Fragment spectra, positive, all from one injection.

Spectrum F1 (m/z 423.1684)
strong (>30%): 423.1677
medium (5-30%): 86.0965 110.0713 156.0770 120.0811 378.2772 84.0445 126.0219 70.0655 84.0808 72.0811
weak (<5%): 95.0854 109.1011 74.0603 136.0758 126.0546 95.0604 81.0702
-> C22H28KN2O4+; most likely C22H28N2O4 as [M+K]+. No structure assigned. This ion alone may not settle the call. Confidence 0.79. Retention 2.9 min.
Peak formulas, by exact mass: 70.0655 C4H8N+; 72.0811 C4H10N+; 74.0603 C3H8NO+; 81.0702 C6H9+; 84.0445 C4H6NO+; 84.0808 C5H10N+; 86.0965 C5H12N+; 95.0604 C5H7N2+; 95.0854 C7H11+; 109.1011 C8H13+; 120.0811 C8H10N+; 126.0546 C6H8NO2+; 136.0758 C8H10NO+; 423.1677 precursor

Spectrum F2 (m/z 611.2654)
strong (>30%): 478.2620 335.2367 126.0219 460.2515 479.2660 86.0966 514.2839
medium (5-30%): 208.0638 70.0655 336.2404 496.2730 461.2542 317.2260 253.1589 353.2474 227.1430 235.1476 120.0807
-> C26H47N2O10S2+; most likely C26H43NO10S2 as [M+NH4]+. No structure assigned. Likely class: Steroids and steroid derivatives. Confidence 0.82. Retention 3.0 min.
Peak formulas, by exact mass: 70.0655 C4H8N+; 86.0966 C5H12N+; 120.0807 C8H10N+; 126.0219 C2H8NO3S+; 208.0638 C7H14NO4S+; 227.1430 C16H19O+; 514.2839 C26H44NO7S+ (loss of H3NO3S)

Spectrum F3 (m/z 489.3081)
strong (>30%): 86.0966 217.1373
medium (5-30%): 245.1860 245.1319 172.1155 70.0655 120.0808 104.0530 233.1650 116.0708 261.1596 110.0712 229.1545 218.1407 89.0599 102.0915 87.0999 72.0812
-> C26H41N4O5+; most likely C26H40N4O5 as [M+H]+. No structure assigned. This scan alone may not settle the call. Confidence 0.85. Retention 2.9 min.
Peak formulas, by exact mass: 70.0655 C4H8N+; 72.0812 C4H10N+; 86.0966 C5H12N+; 102.0915 C5H12NO+; 110.0712 C5H8N3+; 116.0708 C5H10NO2+; 120.0808 C8H10N+; 229.1545 C11H21N2O3+; 233.1650 C14H21N2O+; 245.1319 C19H17+; 245.1860 C12H25N2O3+; 261.1596 C15H21N2O2+

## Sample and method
Sample origin: Mus musculus
Instrument: Q Exactive
Study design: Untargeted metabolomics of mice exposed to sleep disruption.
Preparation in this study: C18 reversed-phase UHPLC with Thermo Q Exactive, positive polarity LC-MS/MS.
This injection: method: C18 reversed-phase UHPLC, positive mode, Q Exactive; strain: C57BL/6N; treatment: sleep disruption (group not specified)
Study: ONR MouseStudy
